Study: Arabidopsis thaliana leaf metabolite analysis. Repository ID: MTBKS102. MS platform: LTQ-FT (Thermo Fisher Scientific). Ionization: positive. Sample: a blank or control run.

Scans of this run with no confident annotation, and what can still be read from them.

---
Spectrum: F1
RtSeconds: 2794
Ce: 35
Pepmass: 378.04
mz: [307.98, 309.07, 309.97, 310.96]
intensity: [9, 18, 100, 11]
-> Reads as inorganic or metal-containing ion. A better scan would help confirm this. Estimated probability 0.77.

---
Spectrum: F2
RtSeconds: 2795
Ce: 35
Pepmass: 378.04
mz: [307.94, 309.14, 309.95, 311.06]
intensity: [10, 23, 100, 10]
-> Reads as inorganic or metal-containing ion. A better scan would help confirm this. Estimated probability 0.78.

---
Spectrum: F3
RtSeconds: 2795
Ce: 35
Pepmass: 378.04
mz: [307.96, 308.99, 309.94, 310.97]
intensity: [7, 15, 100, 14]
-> Reads as inorganic or metal-containing ion. A better scan would help confirm this. Estimated probability 0.78.

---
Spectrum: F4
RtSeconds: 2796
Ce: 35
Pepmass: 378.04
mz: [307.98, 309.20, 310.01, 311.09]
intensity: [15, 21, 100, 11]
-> Reads as inorganic or metal-containing ion. A better scan would help confirm this. Estimated probability 0.78.

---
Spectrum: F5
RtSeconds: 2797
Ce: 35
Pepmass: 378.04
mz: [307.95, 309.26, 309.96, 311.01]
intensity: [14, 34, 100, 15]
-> Reads as inorganic or metal-containing ion. A better scan would help confirm this. Estimated probability 0.78.

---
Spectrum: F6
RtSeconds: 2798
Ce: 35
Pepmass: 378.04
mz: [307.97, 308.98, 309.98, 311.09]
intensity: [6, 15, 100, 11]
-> Reads as inorganic or metal-containing ion. A better scan would help confirm this. Estimated probability 0.78.

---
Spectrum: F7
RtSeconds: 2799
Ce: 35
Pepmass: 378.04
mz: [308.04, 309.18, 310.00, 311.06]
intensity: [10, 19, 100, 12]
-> Reads as inorganic or metal-containing ion. A better scan would help confirm this. Estimated probability 0.78.

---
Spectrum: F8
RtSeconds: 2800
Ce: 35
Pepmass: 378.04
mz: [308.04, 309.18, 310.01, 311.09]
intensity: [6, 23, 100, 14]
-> Reads as inorganic or metal-containing ion. A better scan would help confirm this. Estimated probability 0.78.

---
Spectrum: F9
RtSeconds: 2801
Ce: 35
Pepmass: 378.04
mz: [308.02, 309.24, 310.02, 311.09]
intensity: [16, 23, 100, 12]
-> Reads as inorganic or metal-containing ion. A better scan would help confirm this. Estimated probability 0.78.

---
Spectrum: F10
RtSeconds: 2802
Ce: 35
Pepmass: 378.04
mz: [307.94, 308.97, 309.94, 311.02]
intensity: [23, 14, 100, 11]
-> Reads as inorganic or metal-containing ion. A better scan would help confirm this. Estimated probability 0.78.

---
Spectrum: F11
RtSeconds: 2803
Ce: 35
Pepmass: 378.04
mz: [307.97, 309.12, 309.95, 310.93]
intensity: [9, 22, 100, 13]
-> Reads as inorganic or metal-containing ion. A better scan would help confirm this. Estimated probability 0.78.

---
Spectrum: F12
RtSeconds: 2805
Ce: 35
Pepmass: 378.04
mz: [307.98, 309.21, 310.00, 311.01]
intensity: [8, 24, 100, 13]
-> Reads as inorganic or metal-containing ion. A better scan would help confirm this. Estimated probability 0.78.

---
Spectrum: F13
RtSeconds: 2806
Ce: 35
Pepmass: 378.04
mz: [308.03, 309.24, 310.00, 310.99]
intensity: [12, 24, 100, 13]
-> Reads as inorganic or metal-containing ion. A better scan would help confirm this. Estimated probability 0.78.

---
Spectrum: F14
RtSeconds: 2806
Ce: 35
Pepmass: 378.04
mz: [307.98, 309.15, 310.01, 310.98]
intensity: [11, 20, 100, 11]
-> Reads as inorganic or metal-containing ion. A better scan would help confirm this. Estimated probability 0.78.

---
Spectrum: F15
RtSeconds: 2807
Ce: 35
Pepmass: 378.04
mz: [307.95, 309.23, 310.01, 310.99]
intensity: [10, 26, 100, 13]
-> Reads as inorganic or metal-containing ion. A better scan would help confirm this. Estimated probability 0.78.
